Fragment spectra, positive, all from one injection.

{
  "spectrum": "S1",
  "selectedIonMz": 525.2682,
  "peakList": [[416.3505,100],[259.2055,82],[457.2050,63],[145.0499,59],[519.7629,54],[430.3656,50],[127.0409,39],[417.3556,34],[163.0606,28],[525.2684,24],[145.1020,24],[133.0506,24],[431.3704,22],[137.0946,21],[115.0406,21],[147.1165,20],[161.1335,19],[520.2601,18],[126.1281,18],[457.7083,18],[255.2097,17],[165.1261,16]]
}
By mass alone: 161.1335 C12H17+, 145.1020 C11H13+, 126.1281 C8H16N+. tR 219 s.

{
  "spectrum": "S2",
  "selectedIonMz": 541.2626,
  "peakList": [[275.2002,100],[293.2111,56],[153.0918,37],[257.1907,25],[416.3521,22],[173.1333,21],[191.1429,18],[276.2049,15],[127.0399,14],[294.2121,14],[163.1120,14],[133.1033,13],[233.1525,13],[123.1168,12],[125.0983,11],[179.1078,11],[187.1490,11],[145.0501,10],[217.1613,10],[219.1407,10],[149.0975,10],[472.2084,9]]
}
Ion C27H41O11+, likely [M+H]+ of C27H40O11; structure open. tR 216 s.
Assigned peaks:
123.1168 = C9H15+
127.0399 = C6H7O3+
145.0501 = C6H9O4+
149.0975 = C10H13O+
153.0918 = C9H13O2+
163.1120 = C11H15O+
173.1333 = C13H17+
179.1078 = C11H15O2+
187.1490 = C14H19+
191.1429 = C13H19O+
257.1907 = C18H25O+
275.2002 = C18H27O2+
293.2111 = C18H29O3+

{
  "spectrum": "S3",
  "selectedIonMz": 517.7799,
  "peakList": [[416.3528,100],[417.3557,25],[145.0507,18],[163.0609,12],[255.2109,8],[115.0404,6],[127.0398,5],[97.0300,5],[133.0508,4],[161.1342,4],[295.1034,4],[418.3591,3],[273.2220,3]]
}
By mass alone: 127.0398 C6H7O3+, 115.0404 C5H7O3+. tR 210 s.

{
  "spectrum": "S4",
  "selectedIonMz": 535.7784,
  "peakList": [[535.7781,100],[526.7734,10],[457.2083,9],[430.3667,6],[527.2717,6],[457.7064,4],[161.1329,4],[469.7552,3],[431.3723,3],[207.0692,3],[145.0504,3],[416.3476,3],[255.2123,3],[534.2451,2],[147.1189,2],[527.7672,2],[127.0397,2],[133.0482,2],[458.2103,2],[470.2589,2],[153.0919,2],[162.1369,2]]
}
By mass alone: 161.1329 C12H17+. tR 219 s.

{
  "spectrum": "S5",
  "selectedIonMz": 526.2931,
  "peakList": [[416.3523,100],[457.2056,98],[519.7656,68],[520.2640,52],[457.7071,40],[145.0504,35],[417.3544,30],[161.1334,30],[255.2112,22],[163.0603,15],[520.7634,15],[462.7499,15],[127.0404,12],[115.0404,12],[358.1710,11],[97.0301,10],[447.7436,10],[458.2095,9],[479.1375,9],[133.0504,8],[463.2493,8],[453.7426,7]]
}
By mass alone: 161.1334 C12H17+, 127.0404 C6H7O3+, 115.0404 C5H7O3+. tR 211 s.

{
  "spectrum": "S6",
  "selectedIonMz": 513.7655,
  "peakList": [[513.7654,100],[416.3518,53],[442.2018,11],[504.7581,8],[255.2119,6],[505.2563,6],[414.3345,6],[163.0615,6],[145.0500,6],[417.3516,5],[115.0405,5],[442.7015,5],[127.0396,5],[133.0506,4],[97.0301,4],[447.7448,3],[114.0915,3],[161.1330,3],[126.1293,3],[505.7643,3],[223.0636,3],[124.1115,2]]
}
By mass alone: 161.1330 C12H17+, 126.1293 C8H16N+, 115.0405 C5H7O3+. tR 213 s.

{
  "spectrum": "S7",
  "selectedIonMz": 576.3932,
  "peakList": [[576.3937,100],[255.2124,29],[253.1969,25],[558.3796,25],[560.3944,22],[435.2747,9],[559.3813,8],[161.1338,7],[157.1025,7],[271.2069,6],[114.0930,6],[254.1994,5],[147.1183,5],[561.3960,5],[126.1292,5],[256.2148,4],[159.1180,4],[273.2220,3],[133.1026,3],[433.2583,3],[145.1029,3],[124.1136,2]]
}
[M+H]+ of C33H53NO7; a weak lead is 3beta-{O-glucopyranosyloxy}-22alphaN-spirosol-5-ene, CC1CCC2(NC1)OC1CC3C4CC=C5CC(OC6OC(CO)C(O)C(O)C6O)CCC5(C)C4CCC3(C)C1C2C or something close to it. tR 205 s.
Candidates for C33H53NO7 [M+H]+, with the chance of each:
58% 3beta-{O-glucopyranosyloxy}-22alphaN-spirosol-5-ene, CC1CCC2(NC1)OC1CC3C4CC=C5CC(OC6OC(CO)C(O)C(O)C6O)CCC5(C)C4CCC3(C)C1C2C
4% CC1CC(O)C2C(C)C3C(CC4C5CC=C6CC(OC7OC(CO)C(O)C(O)C7O)CCC6(C)C5CCC43C)N2C1
38% none of these
Assigned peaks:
124.1136 = C8H14N+
126.1292 = C8H16N+
133.1026 = C10H13+
147.1183 = C11H15+
157.1025 = C12H13+
159.1180 = C12H15+
161.1338 = C12H17+
253.1969 = C19H25+
255.2124 = C19H27+
271.2069 = C19H27O+
273.2220 = C19H29O+
433.2583 = C25H37O6+
435.2747 = C25H39O6+
558.3796 = C33H52NO6+ loss of H2O
576.3937 = C33H54NO7+ precursor

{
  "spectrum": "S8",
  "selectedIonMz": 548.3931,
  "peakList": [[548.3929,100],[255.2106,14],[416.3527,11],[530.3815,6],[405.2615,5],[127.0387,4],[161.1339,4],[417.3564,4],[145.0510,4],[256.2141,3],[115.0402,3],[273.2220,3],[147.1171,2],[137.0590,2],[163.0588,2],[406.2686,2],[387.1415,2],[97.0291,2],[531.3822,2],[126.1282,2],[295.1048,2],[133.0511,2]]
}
Ion C32H54NO6+, likely [M+H]+ of C32H53NO6; structure open. tR 216 s.
Candidates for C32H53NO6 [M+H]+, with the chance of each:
17% CC1CCC2(NC1)OC1CC3C4CCC5CC(OC6OCC(O)C(O)C6O)CCC5(C)C4CCC3(C)C1C2C (in silico)
83% none of these
Assigned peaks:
97.0291 = C5H5O2+
115.0402 = C5H7O3+
126.1282 = C8H16N+
127.0387 = C6H7O3+
133.0511 = C5H9O4+
145.0510 = C6H9O4+
147.1171 = C11H15+
161.1339 = C12H17+
255.2106 = C19H27+
273.2220 = C19H29O+
295.1048 = C14H17NO6+•
416.3527 = C27H46NO2+
548.3929 = C32H54NO6+ precursor

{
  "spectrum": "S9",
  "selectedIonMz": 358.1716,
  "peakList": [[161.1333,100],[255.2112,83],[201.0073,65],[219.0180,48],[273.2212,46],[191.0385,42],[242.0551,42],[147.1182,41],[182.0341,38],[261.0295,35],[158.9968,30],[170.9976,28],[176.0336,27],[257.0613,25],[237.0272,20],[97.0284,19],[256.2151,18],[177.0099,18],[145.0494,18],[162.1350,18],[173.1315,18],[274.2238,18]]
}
By mass alone: 147.1182 C11H15+. tR 211 s.

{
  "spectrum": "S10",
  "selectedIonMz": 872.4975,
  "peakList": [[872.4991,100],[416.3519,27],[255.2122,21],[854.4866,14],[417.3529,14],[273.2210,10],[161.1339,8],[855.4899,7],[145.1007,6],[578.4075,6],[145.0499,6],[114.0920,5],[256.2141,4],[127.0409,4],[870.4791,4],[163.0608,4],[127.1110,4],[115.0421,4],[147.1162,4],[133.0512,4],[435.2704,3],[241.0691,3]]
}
Ion C44H74NO16+, likely [M+H]+ of C44H73NO16; structure open. tR 212 s.
Candidates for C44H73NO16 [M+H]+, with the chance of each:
7% CC1CCC2(NC1)OC1CC3C4CCC5CC(OC6OC(CO)C(OC7OC(CO)C(O)C(O)C7OC7OCC(O)C(O)C7O)C(O)C6O)CCC5(C)C4CCC3(C)C1C2C
3% CC1CCC2(NC1)OC1CC3C4CCC5CC(OC6OC(CO)C(O)C(OC7OCC(O)C(O)C7O)C6OC6OC(CO)C(O)C(O)C6O)CCC5(C)C4CCC3(C)C1C2C (in silico)
90% none of these
Assigned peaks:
114.0920 = C6H12NO+
115.0421 = C8H5N+•
145.0499 = C6H9O4+
145.1007 = C11H13+
161.1339 = C12H17+
163.0608 = C6H11O5+
255.2122 = C19H27+
273.2210 = C19H29O+
417.3529 = C31H45+
435.2704 = C32H35O+
578.4075 = C33H56NO7+
872.4991 = C44H74NO16+ precursor

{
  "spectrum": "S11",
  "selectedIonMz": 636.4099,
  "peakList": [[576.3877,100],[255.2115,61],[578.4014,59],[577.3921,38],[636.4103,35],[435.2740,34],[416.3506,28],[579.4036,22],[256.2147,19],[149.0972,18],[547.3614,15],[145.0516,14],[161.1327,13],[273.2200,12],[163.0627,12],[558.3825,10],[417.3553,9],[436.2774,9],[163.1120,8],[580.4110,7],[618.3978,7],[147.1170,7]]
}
By mass alone: 161.1327 C12H17+, 149.0972 C10H13O+, 147.1170 C11H15+. tR 206 s.

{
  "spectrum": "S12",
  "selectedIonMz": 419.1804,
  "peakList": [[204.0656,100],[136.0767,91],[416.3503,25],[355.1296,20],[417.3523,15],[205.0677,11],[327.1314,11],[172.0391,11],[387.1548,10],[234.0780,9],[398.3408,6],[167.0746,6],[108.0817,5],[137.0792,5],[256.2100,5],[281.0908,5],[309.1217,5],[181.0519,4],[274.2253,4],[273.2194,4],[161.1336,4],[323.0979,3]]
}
By mass alone: 136.0767 C8H10NO+, 108.0817 C7H10N+. Possible markers: 136.0767 (tyrosine immonium). tR 202 s.

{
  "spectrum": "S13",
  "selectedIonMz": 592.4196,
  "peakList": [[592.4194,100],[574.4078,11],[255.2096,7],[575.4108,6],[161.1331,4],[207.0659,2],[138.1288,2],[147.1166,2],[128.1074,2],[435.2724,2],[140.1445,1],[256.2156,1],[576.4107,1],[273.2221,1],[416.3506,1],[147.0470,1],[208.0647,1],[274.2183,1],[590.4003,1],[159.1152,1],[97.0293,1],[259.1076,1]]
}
Best ion formula, uncertain: C34H58NO7+. A better scan would help confirm this. tR 219 s.

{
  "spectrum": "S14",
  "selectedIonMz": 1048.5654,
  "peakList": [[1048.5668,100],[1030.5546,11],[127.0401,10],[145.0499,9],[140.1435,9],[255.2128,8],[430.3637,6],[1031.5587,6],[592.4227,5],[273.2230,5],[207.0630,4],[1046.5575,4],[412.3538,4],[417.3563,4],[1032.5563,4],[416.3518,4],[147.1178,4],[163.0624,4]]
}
Ion C51H86NO21+, likely [M+H]+ of C51H85NO21; structure open. tR 219 s.
Assigned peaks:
127.0401 = C6H7O3+
140.1435 = C9H18N+
145.0499 = C6H9O4+
147.1178 = C11H15+
163.0624 = C9H9NO2+•
255.2128 = C19H27+
273.2230 = C19H29O+
430.3637 = C32H46+•
592.4227 = C34H58NO7+
1032.5563 = C51H84O21+•
1048.5668 = C51H86NO21+ precursor

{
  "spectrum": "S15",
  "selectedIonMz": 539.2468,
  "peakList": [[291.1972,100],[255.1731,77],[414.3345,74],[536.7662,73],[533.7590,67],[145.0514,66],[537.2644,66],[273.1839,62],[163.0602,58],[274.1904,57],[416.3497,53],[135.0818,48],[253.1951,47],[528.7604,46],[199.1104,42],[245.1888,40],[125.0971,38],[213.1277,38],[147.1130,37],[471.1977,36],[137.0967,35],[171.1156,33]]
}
By mass alone: 147.1130 C6H15N2O2+, 135.0818 C9H11O+, 125.0971 C8H13O+. tR 202 s.

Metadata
Organism or sample type: Solanum lycopersicum
Acquired on: maXis
Sample metadata: method: maXis QTOF, C18, positive mode; material: petiole
Data set: 3D Nightshade MaXis
MassIVE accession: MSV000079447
